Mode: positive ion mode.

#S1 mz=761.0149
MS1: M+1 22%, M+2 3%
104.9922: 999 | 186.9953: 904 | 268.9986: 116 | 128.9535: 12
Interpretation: Likely salt cluster ion: C18H27O18Na10+. Retention time: 10.8 min. CE 40.

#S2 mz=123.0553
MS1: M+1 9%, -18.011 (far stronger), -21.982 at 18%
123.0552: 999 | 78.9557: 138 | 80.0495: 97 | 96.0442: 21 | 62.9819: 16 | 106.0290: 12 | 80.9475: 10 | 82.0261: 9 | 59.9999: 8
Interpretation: The ion is C6H7N2O+. Retention time: 11.1 min. CE 40.

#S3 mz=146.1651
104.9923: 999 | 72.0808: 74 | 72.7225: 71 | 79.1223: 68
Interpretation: The ion is C7H20N3+. A better scan would help confirm this. Much of the strong signal is not assigned to this ion. The spectrum may be mixed. Retention time: 10.7 min. CE 40.

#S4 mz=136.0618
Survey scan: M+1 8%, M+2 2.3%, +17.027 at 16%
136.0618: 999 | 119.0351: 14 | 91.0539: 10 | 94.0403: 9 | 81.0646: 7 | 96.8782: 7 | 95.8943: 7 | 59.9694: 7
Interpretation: The ion is C5H6N5+. Possibly formed in the source. Retention time: 11.5 min. CE 40.

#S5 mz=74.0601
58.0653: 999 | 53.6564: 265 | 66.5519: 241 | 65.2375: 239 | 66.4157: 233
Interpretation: The ion is C3H8NO+. A better scan would help confirm this. Retention time: 11.3 min. CE 40.

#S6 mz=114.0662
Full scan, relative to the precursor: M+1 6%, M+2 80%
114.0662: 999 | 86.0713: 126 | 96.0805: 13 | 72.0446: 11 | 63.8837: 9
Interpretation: C4H8N3O+; most likely C4H7N3O as [M+H]+. No structure assigned. Retention time: 11.2 min. CE 40.
Annotated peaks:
  114.0662 = C4H8N3O+ precursor
  86.0713 = C3H8N3+ (CO lost)
  72.0446 = C3H6NO+ (CH2N2 lost)
Candidates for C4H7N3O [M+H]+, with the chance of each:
  Creatinine, Cn1cc(O)nc1N 14%
  none of these 86%

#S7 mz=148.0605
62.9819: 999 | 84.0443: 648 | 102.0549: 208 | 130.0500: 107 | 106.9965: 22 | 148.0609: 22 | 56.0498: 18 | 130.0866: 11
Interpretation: The ion is C5H10NO4+. Much of the strong signal is not assigned to this ion. The spectrum may be mixed. Retention time: 10.7 min. CE 40.

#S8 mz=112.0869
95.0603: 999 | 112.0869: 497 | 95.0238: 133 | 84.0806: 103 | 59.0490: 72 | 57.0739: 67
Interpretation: C5H10N3+; most likely C5H9N3 as [M+H]+. No structure assigned. The spectrum may be mixed. Retention time: 11.1 min. CE 40.
Annotated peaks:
  112.0869 = C5H10N3+ precursor
  95.0603 = C5H7N2+ (NH3 lost)
Candidates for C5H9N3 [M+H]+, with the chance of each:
  Betazole, NCCc1ccn[nH]1 30%
  none of these 70%

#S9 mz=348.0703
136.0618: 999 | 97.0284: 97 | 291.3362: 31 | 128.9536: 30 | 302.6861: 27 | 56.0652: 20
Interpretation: [M+H]+ of C10H14N5O7P, probably adenosine 5'-monophosphate, Nc1ncnc2c1ncn2C1OC(COP(=O)(O)O)C(O)C1O. Retention time: 11.3 min. CE 40.
Annotated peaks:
  136.0618 = C5H6N5+ protonated adenine
  97.0284 = C5H5O2+
Candidates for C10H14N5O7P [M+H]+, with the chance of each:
  adenosine 5'-monophosphate, Nc1ncnc2c1ncn2C1OC(COP(=O)(O)O)C(O)C1O 76%
  2'-Adenylic acid, Nc1ncnc2c1ncn2C1OC(CO)C(O)C1OP(=O)(O)O 3%
  none of these 21%

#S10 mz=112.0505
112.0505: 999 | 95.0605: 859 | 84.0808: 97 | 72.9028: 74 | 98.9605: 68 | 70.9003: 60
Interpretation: Ion formula probably C4H6N3O+. The spectrum may be mixed. Retention time: 11.1 min. CE 40.

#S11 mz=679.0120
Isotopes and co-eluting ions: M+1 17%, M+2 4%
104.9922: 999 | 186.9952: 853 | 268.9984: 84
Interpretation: Likely salt cluster ion: C16H24O16Na9+. Retention time: 10.8 min. CE 40.

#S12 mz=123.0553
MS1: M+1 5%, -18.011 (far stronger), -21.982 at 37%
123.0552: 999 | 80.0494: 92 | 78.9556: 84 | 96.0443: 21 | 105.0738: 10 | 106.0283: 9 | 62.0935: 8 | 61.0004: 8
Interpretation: [M+H]+ of C6H6N2O; probably Nicotinamide, NC(=O)c1cccnc1 or a near isomer. Retention time: 11.5 min. CE 40.
Annotated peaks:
  123.0552 = C6H7N2O+ precursor
  106.0283 = C6H4NO+ (NH3 lost)
  96.0443 = C5H6NO+ (HCN lost)
  80.0494 = C5H6N+ (HNCO lost)
Candidates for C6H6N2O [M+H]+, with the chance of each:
  Nicotinamide, NC(=O)c1cccnc1 45%
  none of these 55%

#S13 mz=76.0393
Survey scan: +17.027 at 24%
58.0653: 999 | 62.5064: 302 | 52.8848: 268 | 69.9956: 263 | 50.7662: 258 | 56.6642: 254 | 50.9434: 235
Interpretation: Ion formula probably C2H6NO2+. Much of the strong signal is not assigned to this ion. Retention time: 11.1 min. CE 40.

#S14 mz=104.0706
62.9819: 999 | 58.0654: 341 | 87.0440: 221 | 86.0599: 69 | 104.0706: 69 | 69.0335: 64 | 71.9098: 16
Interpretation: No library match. No confident formula. Losses from the precursor: CH2O2 to 58.0654. Small ions: 87.0440 C4H7O2+, 86.0599 C4H8NO+, 58.0654 C3H8N+. The spectrum may be mixed. Retention time: 11.1 min. CE 40.

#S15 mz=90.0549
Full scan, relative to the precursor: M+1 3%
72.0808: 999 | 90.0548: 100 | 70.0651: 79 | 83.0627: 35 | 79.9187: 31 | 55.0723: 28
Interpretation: The ion is C3H8NO2+. Much of the strong signal is not assigned to this ion. Retention time: 11.4 min. CE 40.

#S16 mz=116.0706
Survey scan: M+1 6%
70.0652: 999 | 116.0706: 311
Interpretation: [M+H]+ of C5H9NO2, probably Proline, O=C(O)C1CCCN1. A better scan would help confirm this. Retention time: 11.3 min. CE 40.
Annotated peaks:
  116.0706 = C5H10NO2+ precursor
  70.0652 = C4H8N+ pyrrolinium (proline/pyrrolidine immonium)
Candidates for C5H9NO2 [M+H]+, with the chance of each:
  Proline, O=C(O)C1CCCN1 73%
  none of these 27%

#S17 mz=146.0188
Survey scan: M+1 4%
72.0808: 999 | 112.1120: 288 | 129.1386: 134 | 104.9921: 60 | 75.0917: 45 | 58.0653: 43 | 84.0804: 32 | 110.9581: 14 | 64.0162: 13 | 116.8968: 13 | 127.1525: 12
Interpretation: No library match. No confident formula. Retention time: 11.2 min. CE 40.

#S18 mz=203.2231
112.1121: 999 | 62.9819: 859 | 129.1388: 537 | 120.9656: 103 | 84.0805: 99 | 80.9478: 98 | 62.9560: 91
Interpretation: Tentatively Spermine, NCCCNCCCCNCCCN (C10H26N4, [M+H]+). Much of the strong signal is not assigned to this ion. The spectrum may be mixed. Retention time: 11.0 min. CE 40.

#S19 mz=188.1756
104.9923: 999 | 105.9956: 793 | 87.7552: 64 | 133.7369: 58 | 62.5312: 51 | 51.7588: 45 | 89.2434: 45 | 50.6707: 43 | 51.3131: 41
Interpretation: The ion is C9H22N3O+. A better scan would help confirm this. Much of the strong signal is not assigned to this ion. The spectrum may be mixed. Retention time: 10.7 min. CE 40.

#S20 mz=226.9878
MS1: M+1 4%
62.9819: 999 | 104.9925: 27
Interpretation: Likely salt cluster ion: C4H7O5Na4+. Retention time: 10.8 min. CE 40.

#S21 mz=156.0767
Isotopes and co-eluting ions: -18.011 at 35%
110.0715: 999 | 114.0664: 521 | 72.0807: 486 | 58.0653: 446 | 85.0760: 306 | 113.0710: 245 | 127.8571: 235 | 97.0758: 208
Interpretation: Tentatively histidine, NC(Cc1c[nH]cn1)C(=O)O (C6H9N3O2, [M+H]+). A better scan would help confirm this. Retention time: 11.5 min. CE 40.
Annotated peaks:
  114.0664 = C4H8N3O+ (C2H2O lost)
  113.0710 = C5H9N2O+ (HNCO lost)
  110.0715 = C5H8N3+ (CH2O2 lost)
  97.0758 = C5H9N2+ (CHNO2 lost)
  85.0760 = C4H9N2+ (C2HNO2 lost)
  72.0807 = C4H10N+ (C2N2O2 lost)
  58.0653 = C3H8N+ (C3H2N2O2 lost)
Candidates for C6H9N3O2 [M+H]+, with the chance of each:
  histidine, NC(Cc1c[nH]cn1)C(=O)O 59%
  none of these 41%

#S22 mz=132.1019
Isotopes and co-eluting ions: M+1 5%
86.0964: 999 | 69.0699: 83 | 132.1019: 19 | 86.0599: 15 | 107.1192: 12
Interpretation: [M+H]+ of C6H13NO2; a weak lead is Isoleucine, CCC(C)C(N)C(=O)O or something close to it. Class: Carboxylic acids and derivatives. Retention time: 11.2 min. CE 40.
Annotated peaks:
  132.1019 = C6H14NO2+ precursor
  86.0964 = C5H12N+ (CH2O2 lost)
  69.0699 = C5H9+ (CH5NO2 lost)
Candidates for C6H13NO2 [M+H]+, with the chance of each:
  Isoleucine, CCC(C)C(N)C(=O)O 53%
  Leucine, CC(C)CC(N)C(=O)O 9%
  Norleucine, CCCCC(N)C(=O)O 3%
  none of these 35%

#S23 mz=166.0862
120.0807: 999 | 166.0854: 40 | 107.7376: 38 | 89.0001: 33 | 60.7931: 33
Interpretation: [M+H]+ of C9H11NO2, probably Phenylalanine, NC(Cc1ccccc1)C(=O)O. A better scan would help confirm this. Retention time: 11.0 min. CE 40.
Annotated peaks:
  166.0854 = C9H12NO2+ precursor
  120.0807 = C8H10N+ phenylalanine immonium
Candidates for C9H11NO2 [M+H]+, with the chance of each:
  Phenylalanine, NC(Cc1ccccc1)C(=O)O 89%
  none of these 11%

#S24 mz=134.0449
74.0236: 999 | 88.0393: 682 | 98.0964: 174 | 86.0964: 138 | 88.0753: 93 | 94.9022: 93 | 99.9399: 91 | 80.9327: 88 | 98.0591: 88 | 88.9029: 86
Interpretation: [M+H]+ of C4H7NO4; probably Aspartic acid, NC(CC(=O)O)C(=O)O or a near isomer. Class: Carboxylic acids and derivatives. The spectrum may be mixed. Retention time: 11.0 min. CE 40.
Annotated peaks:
  88.0393 = C3H6NO2+ (CH2O2 lost)
  74.0236 = C2H4NO2+ (C2H4O2 lost)
Candidates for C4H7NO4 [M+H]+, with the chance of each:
  Aspartic acid, NC(CC(=O)O)C(=O)O 44%
  none of these 56%

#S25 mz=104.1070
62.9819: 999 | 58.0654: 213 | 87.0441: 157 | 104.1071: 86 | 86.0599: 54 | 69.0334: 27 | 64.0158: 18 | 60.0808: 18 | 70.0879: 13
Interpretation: The ion is C5H14NO+. Much of the strong signal is not assigned to this ion. The spectrum may be mixed. Retention time: 11.0 min. CE 40.

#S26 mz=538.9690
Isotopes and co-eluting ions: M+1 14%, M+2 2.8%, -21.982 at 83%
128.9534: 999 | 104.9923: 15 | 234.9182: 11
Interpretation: Reads as inorganic or metal-containing ion. Retention time: 10.9 min. CE 40.

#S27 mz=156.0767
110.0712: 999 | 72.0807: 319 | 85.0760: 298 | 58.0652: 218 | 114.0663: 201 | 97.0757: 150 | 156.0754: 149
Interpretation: Tentatively histidine, NC(Cc1c[nH]cn1)C(=O)O (C6H9N3O2, [M+H]+). A better scan would help confirm this. Retention time: 11.1 min. CE 40.
Annotated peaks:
  156.0754 = C6H10N3O2+ precursor
  114.0663 = C4H8N3O+ (C2H2O lost)
  110.0712 = C5H8N3+ (CH2O2 lost)
  97.0757 = C5H9N2+ (CHNO2 lost)
  85.0760 = C4H9N2+ (C2HNO2 lost)
  72.0807 = C4H10N+ (C2N2O2 lost)
  58.0652 = C3H8N+ (C3H2N2O2 lost)
Candidates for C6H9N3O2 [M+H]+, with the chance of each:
  histidine, NC(Cc1c[nH]cn1)C(=O)O 59%
  none of these 41%

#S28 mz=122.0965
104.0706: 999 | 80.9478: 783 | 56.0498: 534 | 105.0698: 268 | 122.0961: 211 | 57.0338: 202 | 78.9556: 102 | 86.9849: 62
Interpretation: The ion is C8H12N+. Much of the strong signal is not assigned to this ion. The spectrum may be mixed. Retention time: 11.1 min. CE 40.

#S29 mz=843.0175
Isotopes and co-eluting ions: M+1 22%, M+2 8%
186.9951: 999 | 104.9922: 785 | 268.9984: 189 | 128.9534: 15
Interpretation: Likely salt cluster ion: C20H30O20Na11+. Retention time: 10.8 min. CE 40.

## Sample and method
Species: Homo sapiens
MS platform: Thermo Q Exactive Plus Orbitrap
Preparation in this study: CD163 magnetic bead isolation of myeloid cells, dried, reconstituted in 50% acetonitrile; HILIC XBridge Amide column, Q Exactive Plus, positive/negative polarity switching, m/z 70-850.
Sample metadata: clinical group: glioblastoma; material: peripheral blood myeloid cells; treatment: PBMC; chromatography: HILIC; Water''s Xbridge amide (100 x 3mm, 3.5 um)
Study: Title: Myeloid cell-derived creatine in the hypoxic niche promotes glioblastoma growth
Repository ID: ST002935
